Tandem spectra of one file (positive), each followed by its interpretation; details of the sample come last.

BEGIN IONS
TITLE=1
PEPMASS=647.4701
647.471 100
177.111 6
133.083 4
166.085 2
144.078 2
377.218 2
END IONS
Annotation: C33H68NaO10+; most likely C33H68O10 as [M+Na]+. No structure assigned. This scan alone may not settle the call. (p = 0.72). Retention time: 9.9 min.
Possible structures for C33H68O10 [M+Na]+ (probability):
CCCCCCCCCCCCCCCOCCOCCOCCOCCOCCOCCOCCOCCOCCO: 0.17
CCCCCCCCCCCCOCC(C)OCC(C)OCC(C)OCCOCCOCCOCCOCCOCCO: 0.07
CCCCCCCCCCCCCOCCOCCOCCOCCOCCOCCOCCOCCOCCOCC: 0.06
none of these: 0.70
Peak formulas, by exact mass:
647.471 = precursor
377.218 = C16H34NaO8+

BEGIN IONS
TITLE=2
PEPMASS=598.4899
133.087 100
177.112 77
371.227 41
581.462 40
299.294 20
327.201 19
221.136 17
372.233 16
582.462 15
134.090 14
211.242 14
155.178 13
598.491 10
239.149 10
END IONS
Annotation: Tentatively CCCCCCCCCCCCCCCOCCOCCOCCOCCOCCOCCOCCOCCO or a related isomer (C31H64O9, [M+NH4]+). (p = 0.51). Retention time: 10.0 min.
Possible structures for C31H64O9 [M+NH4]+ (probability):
CCCCCCCCCCCCCCCOCCOCCOCCOCCOCCOCCOCCOCCO: 0.41
none of these: 0.59
Peak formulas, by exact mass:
598.491 = precursor
582.462 = C30H64NO9+ (loss of CH4)
581.462 = C31H65O9+ (loss of NH3)
371.227 = C16H35O9+
327.201 = C14H31O8+
299.294 = C19H39O2+
239.149 = C10H23O6+
211.242 = C15H31+
155.178 = C11H23+

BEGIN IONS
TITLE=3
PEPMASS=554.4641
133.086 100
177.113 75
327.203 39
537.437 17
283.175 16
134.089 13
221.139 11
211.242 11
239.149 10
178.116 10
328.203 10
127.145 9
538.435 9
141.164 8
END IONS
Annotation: Tentatively CCCCCCCCCCCCCCCOCCOCCOCCOCCOCCOCCOCCO or a related isomer (C29H60O8, [M+NH4]+). Class: Organooxygen compounds. (p = 0.54). Retention time: 10.1 min.
Possible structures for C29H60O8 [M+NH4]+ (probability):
CCCCCCCCCCCCCCCOCCOCCOCCOCCOCCOCCOCCO: 0.54
none of these: 0.46
Peak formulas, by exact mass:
538.435 = C28H60NO8+ (loss of CH4)
537.437 = C29H61O8+ (loss of NH3)
327.203 = C14H31O8+
283.175 = C12H27O7+
239.149 = C10H23O6+
211.242 = C15H31+
141.164 = C10H21+

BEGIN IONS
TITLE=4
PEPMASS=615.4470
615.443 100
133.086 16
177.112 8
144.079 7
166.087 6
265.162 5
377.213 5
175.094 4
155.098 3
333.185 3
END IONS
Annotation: Tentatively CCCCCCCCCCCCCCCCCC(=O)OCCOCCOCCOCCOCCOCCOCCO or a related isomer (C32H64O9, [M+Na]+). Class: Fatty Acyls. Another ion of the same compound would help confirm this. (p = 0.50). Retention time: 10.8 min.
Peak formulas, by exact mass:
615.443 = precursor
265.162 = C12H25O6+

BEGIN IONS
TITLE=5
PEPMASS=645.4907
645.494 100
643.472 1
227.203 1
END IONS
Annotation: Best ion formula, uncertain: C34H70NaO9+. Another ion of the same compound would help confirm this. Retention time: 11.3 min.

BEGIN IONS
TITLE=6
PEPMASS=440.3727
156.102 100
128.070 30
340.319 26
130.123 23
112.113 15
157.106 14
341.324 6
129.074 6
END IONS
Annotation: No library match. Ranked ion formulas (unconfirmed): C26H50NO4+, score 0.78. If right, neutral C26H49NO4, [M+H]+. Under C26H50NO4+: assigned ions: 340.319 C21H42NO2+, 156.102 C8H14NO2+, 130.123 C7H16NO+, 128.070 C6H10NO2+, 112.113 C7H14N+. Retention time: 12.0 min.

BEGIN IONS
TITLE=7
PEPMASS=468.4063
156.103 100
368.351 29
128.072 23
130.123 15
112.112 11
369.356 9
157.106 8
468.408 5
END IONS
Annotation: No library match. Ranked ion formulas (unconfirmed): C28H54NO4+, score 0.71. If right, neutral C28H53NO4, [M+H]+. Under C28H54NO4+: main product ions: 368.351 C23H46NO2+, 156.103 C8H14NO2+, 130.123 C7H16NO+, 128.072 C6H10NO2+, 112.112 C7H14N+. Retention time: 12.6 min.

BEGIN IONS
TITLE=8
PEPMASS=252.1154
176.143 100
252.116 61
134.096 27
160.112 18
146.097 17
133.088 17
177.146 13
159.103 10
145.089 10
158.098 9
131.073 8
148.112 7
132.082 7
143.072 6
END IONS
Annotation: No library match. Ranked ion formulas (unconfirmed): C14H19ClNO+, score 0.34; C12H18N3OS+, score 0.27. Retention time: 14.2 min.

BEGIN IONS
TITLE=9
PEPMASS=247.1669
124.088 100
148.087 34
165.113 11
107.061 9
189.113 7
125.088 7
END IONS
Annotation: Best ion formula, uncertain: C12H19N6+. (p = 0.74). Retention time: 14.2 min.
Peak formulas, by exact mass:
189.113 = C10H13N4+ (loss of C2H6N2)
165.113 = C8H13N4+ (loss of C4H6N2)
148.087 = C8H10N3+ (loss of C4H9N3)
124.088 = C6H10N3+
107.061 = C6H7N2+

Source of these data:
Species named by the depositors: Homo sapiens
Acquired on: maXis
Material: child mattress dust
Health: asthma
Project: Mattress Dust
MassIVE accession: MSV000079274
